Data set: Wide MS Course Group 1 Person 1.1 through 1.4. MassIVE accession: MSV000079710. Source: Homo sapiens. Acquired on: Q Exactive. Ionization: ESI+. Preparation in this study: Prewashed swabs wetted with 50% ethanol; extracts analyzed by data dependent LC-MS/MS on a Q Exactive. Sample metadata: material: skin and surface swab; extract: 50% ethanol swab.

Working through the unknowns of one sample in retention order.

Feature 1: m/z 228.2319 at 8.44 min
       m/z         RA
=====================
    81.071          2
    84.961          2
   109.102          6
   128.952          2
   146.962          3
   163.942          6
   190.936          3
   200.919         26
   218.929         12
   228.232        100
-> Reads as inorganic or metal-containing ion. A better scan would help confirm this.

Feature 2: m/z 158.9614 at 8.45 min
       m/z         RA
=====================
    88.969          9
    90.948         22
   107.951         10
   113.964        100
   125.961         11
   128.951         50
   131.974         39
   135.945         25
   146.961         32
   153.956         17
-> Reads as inorganic or metal-containing ion.

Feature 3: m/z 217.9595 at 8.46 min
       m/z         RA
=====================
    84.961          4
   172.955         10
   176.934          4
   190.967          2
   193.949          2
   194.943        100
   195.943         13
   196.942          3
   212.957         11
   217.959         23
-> Reads as inorganic or metal-containing ion.

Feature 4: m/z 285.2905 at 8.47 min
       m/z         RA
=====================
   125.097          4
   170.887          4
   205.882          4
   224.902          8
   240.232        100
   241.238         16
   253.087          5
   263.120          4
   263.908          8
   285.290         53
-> Ion C17H37N2O+, likely [M+H]+ of C17H36N2O; structure open.
Structure candidates for C17H36N2O [M+H]+, most likely first: N-[3-(Dimethylamino)propyl]dodecanamide, CCCCCCCCCCCC(=O)NCCCN(C)C 0.30 | N-[2-(dimethylamino)ethyl]tridecanamide, CCCCCCCCCCCCC(=O)NCCN(C)C 0.04 | none of these 0.66
Peaks: 285.290 precursor | 240.232 C15H30NO+ (loss of C2H7N)

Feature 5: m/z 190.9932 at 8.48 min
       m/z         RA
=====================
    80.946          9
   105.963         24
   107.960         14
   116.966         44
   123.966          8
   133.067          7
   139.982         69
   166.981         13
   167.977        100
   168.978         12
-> Reads as inorganic or metal-containing ion.

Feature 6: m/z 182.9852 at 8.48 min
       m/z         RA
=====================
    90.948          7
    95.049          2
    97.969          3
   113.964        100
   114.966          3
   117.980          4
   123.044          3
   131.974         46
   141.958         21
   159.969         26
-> Reads as inorganic or metal-containing ion.

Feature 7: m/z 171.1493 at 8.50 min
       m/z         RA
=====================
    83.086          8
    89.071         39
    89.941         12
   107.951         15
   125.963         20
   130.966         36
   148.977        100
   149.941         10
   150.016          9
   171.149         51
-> Best ion formula, uncertain: C9H19N2O+. The call may need more than this one scan. Much of the strong signal is not assigned to this ion.

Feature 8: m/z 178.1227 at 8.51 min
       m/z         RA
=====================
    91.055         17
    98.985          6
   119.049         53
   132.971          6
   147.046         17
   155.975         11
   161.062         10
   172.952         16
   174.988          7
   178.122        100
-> Best ion formula, uncertain: C11H16NO+.

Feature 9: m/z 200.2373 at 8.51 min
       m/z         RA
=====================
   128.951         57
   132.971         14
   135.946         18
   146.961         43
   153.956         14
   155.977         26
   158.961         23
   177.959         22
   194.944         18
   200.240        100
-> Reads as inorganic or metal-containing ion.

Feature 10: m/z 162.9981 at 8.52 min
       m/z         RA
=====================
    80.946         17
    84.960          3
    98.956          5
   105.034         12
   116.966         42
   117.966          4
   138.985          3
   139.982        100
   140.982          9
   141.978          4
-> Reads as inorganic or metal-containing ion.

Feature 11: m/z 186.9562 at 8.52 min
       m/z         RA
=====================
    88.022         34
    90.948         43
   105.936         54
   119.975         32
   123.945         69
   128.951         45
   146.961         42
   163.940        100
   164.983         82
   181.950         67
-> Reads as inorganic or metal-containing ion.

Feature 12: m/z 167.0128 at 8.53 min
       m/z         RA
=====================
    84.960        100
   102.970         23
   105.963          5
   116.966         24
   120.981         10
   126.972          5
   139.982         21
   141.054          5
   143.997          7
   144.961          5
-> Reads as inorganic or metal-containing ion.

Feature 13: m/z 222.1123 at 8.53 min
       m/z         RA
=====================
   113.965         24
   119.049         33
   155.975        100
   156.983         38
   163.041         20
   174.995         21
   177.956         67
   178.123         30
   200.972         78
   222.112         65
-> The ion is C12H16NO3+. A better scan would help confirm this. Much of the strong signal is not assigned to this ion.

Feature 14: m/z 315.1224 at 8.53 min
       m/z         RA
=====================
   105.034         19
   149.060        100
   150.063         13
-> Likely Diethylene glycol dibenzoate, O=C(OCCOCCOC(=O)c1ccccc1)c1ccccc1 or a close isomer (C18H18O5, [M+H]+).
Structure candidates for C18H18O5 [M+H]+, most likely first: Diethylene glycol dibenzoate, O=C(OCCOCCOC(=O)c1ccccc1)c1ccccc1 0.42 | none of these 0.58
Peaks: 149.060 C9H9O2+ | 105.034 C7H5O+

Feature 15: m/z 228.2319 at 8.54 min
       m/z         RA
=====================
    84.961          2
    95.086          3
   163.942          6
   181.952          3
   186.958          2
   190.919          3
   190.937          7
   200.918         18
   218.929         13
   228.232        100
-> Reads as inorganic or metal-containing ion. A better scan would help confirm this.

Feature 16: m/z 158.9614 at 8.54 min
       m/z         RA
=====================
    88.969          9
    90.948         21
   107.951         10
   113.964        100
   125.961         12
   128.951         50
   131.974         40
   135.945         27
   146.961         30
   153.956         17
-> Reads as inorganic or metal-containing ion.

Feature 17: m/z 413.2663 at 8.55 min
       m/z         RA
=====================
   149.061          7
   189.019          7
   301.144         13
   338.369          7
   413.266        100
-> Best ion formula, uncertain: C24H38NaO4+.

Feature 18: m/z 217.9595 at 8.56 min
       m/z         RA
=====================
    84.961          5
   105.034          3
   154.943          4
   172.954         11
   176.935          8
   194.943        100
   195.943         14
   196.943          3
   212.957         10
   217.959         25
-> Reads as inorganic or metal-containing ion.

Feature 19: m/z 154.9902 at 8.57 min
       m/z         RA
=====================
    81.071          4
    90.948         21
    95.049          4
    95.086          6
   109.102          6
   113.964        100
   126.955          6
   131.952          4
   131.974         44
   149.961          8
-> Reads as inorganic or metal-containing ion.

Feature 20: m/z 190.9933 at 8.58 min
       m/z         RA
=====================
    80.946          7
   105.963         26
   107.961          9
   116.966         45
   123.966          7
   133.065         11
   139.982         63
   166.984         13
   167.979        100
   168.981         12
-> Reads as inorganic or metal-containing ion.

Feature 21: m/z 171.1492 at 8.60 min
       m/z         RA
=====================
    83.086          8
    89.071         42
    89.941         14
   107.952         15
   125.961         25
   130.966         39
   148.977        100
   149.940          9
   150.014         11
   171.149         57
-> Best ion formula, uncertain: C9H19N2O+. The call may need more than this one scan. Much of the strong signal is not assigned to this ion.

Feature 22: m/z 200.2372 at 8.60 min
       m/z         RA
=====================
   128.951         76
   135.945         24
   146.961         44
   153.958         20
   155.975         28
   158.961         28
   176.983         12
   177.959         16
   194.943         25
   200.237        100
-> Reads as inorganic or metal-containing ion.

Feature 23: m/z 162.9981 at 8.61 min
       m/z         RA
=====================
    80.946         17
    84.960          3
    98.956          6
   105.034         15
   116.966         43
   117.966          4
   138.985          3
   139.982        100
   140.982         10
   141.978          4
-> Reads as inorganic or metal-containing ion.

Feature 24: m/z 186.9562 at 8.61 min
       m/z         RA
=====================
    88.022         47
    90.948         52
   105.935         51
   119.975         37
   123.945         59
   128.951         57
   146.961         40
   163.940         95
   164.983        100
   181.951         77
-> Reads as inorganic or metal-containing ion.

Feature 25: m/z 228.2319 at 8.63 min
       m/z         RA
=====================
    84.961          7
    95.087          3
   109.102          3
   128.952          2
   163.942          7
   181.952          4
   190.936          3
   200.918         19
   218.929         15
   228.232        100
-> Reads as inorganic or metal-containing ion. A better scan would help confirm this.

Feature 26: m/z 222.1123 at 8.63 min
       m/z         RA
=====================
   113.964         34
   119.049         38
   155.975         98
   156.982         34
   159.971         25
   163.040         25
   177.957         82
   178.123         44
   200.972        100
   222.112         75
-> The ion is C12H16NO3+. A better scan would help confirm this. Much of the strong signal is not assigned to this ion.

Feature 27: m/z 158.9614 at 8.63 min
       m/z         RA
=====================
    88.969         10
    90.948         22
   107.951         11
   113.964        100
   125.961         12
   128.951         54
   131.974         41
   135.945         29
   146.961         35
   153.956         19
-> Reads as inorganic or metal-containing ion.

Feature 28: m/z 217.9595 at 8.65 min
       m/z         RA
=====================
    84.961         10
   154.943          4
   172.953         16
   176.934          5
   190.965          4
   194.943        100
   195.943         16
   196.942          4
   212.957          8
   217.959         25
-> Reads as inorganic or metal-containing ion.

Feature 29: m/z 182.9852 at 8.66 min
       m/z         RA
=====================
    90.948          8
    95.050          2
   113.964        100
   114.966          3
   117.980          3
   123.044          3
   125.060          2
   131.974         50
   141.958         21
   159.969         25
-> Reads as inorganic or metal-containing ion.

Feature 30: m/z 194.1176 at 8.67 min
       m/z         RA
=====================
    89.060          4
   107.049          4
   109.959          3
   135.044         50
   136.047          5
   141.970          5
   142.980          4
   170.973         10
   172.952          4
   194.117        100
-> Best ion formula, uncertain: C11H16NO2+. A better scan would help confirm this.
Peaks: 194.117 precursor | 135.044 C8H7O2+ (loss of C3H9N) | 107.049 C7H7O+ (loss of C4H9NO)

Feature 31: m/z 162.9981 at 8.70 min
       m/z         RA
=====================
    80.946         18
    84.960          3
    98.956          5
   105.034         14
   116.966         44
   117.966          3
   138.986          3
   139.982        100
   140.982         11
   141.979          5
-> Reads as inorganic or metal-containing ion.

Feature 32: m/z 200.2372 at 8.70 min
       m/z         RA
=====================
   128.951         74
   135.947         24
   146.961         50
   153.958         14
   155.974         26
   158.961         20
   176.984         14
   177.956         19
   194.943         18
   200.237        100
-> Reads as inorganic or metal-containing ion.

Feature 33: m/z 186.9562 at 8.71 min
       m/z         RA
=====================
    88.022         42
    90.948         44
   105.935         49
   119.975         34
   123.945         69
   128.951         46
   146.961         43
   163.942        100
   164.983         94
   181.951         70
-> Reads as inorganic or metal-containing ion.

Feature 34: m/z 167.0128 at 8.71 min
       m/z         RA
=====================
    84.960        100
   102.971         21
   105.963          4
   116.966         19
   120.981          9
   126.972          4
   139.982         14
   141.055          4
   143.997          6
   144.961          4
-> Reads as inorganic or metal-containing ion.
